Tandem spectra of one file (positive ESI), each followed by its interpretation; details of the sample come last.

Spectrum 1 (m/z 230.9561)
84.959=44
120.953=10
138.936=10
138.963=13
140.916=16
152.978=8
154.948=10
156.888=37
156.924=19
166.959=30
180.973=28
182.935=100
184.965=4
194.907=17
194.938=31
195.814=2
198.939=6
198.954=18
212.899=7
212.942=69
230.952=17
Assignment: Likely inorganic or metal-containing ion. Retention time: 1326 s.

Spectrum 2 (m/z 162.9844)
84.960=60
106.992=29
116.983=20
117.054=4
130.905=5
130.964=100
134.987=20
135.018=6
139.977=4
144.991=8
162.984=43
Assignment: Likely inorganic or metal-containing ion. Retention time: 1332 s.

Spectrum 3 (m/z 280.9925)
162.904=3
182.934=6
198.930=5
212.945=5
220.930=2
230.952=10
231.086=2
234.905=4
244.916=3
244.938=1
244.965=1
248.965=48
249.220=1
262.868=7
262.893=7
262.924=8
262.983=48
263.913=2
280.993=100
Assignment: Neutral losses: CH4O to 248.965. Tentative formulas, best first: C11H15BrKO+ (30% of fragment height). Retention time: 1336 s.

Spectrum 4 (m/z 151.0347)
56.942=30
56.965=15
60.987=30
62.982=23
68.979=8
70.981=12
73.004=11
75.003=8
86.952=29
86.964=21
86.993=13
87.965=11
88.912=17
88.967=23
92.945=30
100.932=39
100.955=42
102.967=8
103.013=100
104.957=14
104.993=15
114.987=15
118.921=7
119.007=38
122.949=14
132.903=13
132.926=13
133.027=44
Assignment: Neutral losses: CH4O to 119.007, C2H6O to 104.993. Retention time: 1344 s.

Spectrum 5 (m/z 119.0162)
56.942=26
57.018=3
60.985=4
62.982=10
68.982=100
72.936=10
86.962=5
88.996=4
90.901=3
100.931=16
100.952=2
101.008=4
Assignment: Likely inorganic or metal-containing ion. Retention time: 1346 s.

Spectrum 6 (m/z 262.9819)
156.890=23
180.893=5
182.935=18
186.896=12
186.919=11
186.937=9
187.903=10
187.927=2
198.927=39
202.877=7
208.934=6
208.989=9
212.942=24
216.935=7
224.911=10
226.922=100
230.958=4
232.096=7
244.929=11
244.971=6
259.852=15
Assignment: Likely inorganic or metal-containing ion. Retention time: 1356 s.

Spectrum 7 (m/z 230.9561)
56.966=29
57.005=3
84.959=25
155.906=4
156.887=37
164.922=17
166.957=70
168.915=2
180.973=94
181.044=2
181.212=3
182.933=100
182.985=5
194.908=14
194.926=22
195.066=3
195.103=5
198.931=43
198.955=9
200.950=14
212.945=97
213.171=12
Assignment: Likely inorganic or metal-containing ion. Retention time: 1357 s.

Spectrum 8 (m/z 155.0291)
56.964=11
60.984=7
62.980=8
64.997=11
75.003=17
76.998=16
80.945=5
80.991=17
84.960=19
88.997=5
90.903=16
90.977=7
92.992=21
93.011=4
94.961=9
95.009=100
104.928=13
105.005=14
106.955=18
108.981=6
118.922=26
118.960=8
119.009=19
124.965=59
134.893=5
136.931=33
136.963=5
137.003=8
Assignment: Neutral losses: 2 H2O to 119.009, C2H4O2 to 95.009. Retention time: 1361 s.

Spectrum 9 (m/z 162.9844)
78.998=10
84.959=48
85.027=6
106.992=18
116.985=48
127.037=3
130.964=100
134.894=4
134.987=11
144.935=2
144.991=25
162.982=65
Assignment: Likely inorganic or metal-containing ion. Retention time: 1364 s.

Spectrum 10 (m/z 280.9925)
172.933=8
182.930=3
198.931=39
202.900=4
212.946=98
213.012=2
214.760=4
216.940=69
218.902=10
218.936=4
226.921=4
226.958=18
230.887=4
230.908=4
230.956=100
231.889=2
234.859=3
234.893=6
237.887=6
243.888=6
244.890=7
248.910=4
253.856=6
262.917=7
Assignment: Likely inorganic or metal-containing ion. Retention time: 1366 s.

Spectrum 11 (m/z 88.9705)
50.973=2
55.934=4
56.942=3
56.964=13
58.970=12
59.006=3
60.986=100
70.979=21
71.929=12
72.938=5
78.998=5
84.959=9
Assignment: Likely inorganic or metal-containing ion. Retention time: 1368 s.

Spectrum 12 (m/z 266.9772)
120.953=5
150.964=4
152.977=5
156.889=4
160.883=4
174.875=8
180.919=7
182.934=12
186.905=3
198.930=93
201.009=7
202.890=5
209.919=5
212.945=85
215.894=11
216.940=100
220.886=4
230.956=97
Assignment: Likely inorganic or metal-containing ion. Retention time: 1370 s.

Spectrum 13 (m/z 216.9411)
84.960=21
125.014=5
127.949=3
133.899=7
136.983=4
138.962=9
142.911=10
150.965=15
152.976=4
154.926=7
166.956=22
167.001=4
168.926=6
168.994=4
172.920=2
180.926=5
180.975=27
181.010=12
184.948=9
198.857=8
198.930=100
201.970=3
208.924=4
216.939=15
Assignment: Likely inorganic or metal-containing ion. Retention time: 1380 s.

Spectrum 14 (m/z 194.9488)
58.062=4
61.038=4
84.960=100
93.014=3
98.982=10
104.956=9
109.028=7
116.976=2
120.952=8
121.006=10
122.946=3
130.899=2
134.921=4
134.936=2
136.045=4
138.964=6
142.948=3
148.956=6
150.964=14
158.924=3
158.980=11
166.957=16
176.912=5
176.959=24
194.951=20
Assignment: Likely inorganic or metal-containing ion. Retention time: 1381 s.

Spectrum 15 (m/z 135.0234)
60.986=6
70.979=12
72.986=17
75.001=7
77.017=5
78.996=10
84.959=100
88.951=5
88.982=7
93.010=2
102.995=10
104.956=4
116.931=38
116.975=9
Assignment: Likely inorganic or metal-containing ion. Retention time: 1385 s.

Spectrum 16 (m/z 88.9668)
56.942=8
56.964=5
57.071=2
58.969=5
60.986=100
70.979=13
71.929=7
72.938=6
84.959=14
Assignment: Likely inorganic or metal-containing ion. Retention time: 1385 s.

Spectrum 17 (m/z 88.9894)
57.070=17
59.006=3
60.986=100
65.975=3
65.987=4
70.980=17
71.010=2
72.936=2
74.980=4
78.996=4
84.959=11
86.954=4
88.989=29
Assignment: Likely inorganic or metal-containing ion. Retention time: 1394 s.

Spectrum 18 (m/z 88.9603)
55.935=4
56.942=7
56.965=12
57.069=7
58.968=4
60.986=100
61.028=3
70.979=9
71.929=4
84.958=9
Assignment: Likely inorganic or metal-containing ion. Retention time: 1395 s.

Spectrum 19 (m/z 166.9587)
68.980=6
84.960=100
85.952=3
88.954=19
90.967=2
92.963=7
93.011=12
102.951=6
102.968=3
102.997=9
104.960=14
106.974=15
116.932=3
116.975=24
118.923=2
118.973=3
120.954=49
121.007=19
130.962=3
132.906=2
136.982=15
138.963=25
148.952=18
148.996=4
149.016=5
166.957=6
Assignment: Likely inorganic or metal-containing ion. Retention time: 1408 s.

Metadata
Species: Mus musculus
Mass spectrometer: 6545 Q-TOF LC/MS
Preparation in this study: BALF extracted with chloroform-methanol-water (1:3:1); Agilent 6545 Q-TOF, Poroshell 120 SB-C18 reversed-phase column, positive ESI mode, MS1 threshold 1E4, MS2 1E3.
Latitude and longitude as deposited: 40.00 N, 83.02 W
Health: ARDS
Material: bronchoalveolar lavage fluid
Treatment: ARDS, engineered EVs (IL10)
Extract: chloroform-methanol-water (1:3:1)
Project: Untargeted metabolomics of mice BALF (treatment of ARDS with EVs) (POS mode 1E4 1E3)
Keywords: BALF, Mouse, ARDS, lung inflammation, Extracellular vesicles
